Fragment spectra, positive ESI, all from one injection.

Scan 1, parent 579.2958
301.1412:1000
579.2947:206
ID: Tentative composition C32H44NaO8+. This scan alone may not settle the call. Confidence 0.78. Observed at 7.5 min.

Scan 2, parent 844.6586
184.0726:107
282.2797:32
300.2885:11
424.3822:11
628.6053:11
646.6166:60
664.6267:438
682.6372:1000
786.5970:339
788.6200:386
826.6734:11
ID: Tentative composition C49H92NNaO6P+. This ion alone may not settle the call. Confidence 0.70. Observed at 7.6 min.

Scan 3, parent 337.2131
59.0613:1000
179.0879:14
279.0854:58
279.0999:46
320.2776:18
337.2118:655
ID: Tentative composition C18H29N2O4+. Confidence 0.55. Observed at 7.6 min.
Structure candidates for C18H28N2O4 [M+H]+, most likely first: 0.27 Acebutolol, CCCC(=O)Nc1ccc(OCC(O)CNC(C)C)c(C(C)=O)c1; 0.73 none of these
Peak assignments: m/z 59.0613 C2H7N2+; m/z 337.2118 precursor

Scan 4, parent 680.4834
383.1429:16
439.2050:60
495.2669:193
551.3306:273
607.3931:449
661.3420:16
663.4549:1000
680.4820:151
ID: [M+NH4]+ of C42H63O4P; best candidate, uncertain: Tris(2,4-di-tert-butylphenyl)phosphate, CC(C)(C)c1ccc(OP(=O)(Oc2ccc(C(C)(C)C)cc2C(C)(C)C)Oc2ccc(C(C)(C)C)cc2C(C)(C)C)c(C(C)(C)C)c1. Confidence 0.61. Observed at 7.7 min.
Structure candidates for C42H63O4P [M+NH4]+, most likely first: 0.61 Tris(2,4-di-tert-butylphenyl)phosphate, CC(C)(C)c1ccc(OP(=O)(Oc2ccc(C(C)(C)C)cc2C(C)(C)C)Oc2ccc(C(C)(C)C)cc2C(C)(C)C)c(C(C)(C)C)c1; 0.04 tris(3,5-ditert-butylphenyl) phosphate, CC(C)(C)c1cc(OP(=O)(Oc2cc(C(C)(C)C)cc(C(C)(C)C)c2)Oc2cc(C(C)(C)C)cc(C(C)(C)C)c2)cc(C(C)(C)C)c1; 0.35 none of these
Peak assignments: m/z 439.2050 C26H32O4P+; m/z 495.2669 C30H40O4P+; m/z 551.3306 C34H48O4P+; m/z 607.3931 C38H56O4P+ loss of C4H11N; m/z 663.4549 C42H64O4P+ loss of NH3; m/z 680.4820 precursor

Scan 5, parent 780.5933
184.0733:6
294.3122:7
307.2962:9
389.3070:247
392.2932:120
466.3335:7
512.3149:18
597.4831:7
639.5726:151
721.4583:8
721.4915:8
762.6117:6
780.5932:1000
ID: Tentatively the lipid PE O-40:5 (C45H82NO7P, [M+H]+). Confidence 0.52. Observed at 7.7 min.
Peak assignments: m/z 512.3149 C27H47NO6P+; m/z 639.5726 C43H75O3+; m/z 780.5932 precursor

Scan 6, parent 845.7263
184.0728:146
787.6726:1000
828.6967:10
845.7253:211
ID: Likely the lipid HexCer 42:1;O3 (C48H93NO9, [M+NH4]+). This scan alone may not settle the call. Confidence 0.81. Observed at 7.7 min.
Peak assignments: m/z 184.0728 C9H12O4+•; m/z 787.6726 C45H91N2O8+ loss of C3H6O; m/z 845.7253 precursor

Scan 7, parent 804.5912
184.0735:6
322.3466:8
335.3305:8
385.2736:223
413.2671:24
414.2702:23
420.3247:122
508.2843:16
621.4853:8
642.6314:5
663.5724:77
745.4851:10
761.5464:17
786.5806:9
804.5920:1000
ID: Likely the lipid PE O-42:7 (C47H82NO7P, [M+H]+). Confidence 0.73. Observed at 7.8 min.
Peak assignments: m/z 508.2843 C27H43NO6P+; m/z 663.5724 C45H75O3+; m/z 761.5464 C45H78O7P+ loss of C2H5N; m/z 786.5806 C47H81NO6P+ loss of H2O; m/z 804.5920 precursor

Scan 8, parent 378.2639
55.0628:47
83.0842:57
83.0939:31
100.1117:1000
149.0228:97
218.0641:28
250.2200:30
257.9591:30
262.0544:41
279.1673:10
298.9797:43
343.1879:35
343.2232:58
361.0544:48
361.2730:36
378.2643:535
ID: C22H36NO4+; most likely C22H35NO4 as [M+H]+. No structure assigned. This scan alone may not settle the call. Confidence 0.91. Observed at 7.8 min.
Structure candidates for C22H35NO4 [M+H]+, most likely first: 0.13 CCCCCCCCOC(=O)c1ccccc1C(=O)OCCN(CC)CC; 0.87 none of these
Peak assignments: m/z 83.0842 C6H11+; m/z 100.1117 C6H14N+; m/z 149.0228 C8H5O3+; m/z 378.2643 precursor

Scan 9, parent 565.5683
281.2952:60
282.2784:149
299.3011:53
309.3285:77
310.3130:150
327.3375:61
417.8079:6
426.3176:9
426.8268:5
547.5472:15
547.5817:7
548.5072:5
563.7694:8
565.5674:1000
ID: Tentative composition C36H73N2O2+. The call may need more than this one scan. Observed at 7.8 min.

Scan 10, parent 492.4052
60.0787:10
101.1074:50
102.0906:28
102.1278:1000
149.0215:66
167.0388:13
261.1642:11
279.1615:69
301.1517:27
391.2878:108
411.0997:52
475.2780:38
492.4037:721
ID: Tentative composition C30H54NO4+. This scan alone may not settle the call. Confidence 0.80. Observed at 7.9 min.

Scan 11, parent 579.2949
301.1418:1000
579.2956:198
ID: Composition C32H44NaO8+; not identified further. This scan alone may not settle the call. Confidence 0.97. Observed at 7.9 min.

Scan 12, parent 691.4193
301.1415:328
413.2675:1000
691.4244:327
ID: Tentative composition C40H60NaO8+. This scan alone may not settle the call. Confidence 0.88. Observed at 7.9 min.

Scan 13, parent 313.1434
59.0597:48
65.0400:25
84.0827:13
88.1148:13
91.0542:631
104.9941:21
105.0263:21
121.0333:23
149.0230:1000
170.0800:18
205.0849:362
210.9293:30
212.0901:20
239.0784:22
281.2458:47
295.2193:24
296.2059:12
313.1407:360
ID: [M+H]+ of C19H20O4; probably Benzyl butyl phthalate, CCCCOC(=O)c1ccccc1C(=O)OCc1ccccc1 or a near isomer. Confidence 0.71. Observed at 7.9 min.
Structure candidates for C19H20O4 [M+H]+, most likely first: 0.71 Benzyl butyl phthalate, CCCCOC(=O)c1ccccc1C(=O)OCc1ccccc1; 0.29 none of these
Peak assignments: m/z 91.0542 C7H7+; m/z 149.0230 C8H5O3+; m/z 205.0849 C12H13O3+; m/z 313.1407 precursor

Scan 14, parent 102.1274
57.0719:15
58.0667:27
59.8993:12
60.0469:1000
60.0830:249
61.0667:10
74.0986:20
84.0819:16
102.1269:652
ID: Tentative composition C6H16N+. Observed at 7.9 min.

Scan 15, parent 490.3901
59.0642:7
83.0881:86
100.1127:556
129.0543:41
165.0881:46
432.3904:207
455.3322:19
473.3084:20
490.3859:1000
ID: C30H52NO4+; most likely C30H51NO4 as [M+H]+. No structure assigned. Class: Steroids and steroid derivatives. This scan alone may not settle the call. Confidence 0.83. Observed at 7.9 min.
Peak assignments: m/z 100.1127 C6H14N+; m/z 129.0543 C6H9O3+; m/z 490.3859 precursor

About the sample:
Organism or sample type: Mus musculus
Sample metadata: time: 24 weeks of age; strain: C57BL/6; treatment: high-fat diet, diet reversed to control; material: plasma
Project: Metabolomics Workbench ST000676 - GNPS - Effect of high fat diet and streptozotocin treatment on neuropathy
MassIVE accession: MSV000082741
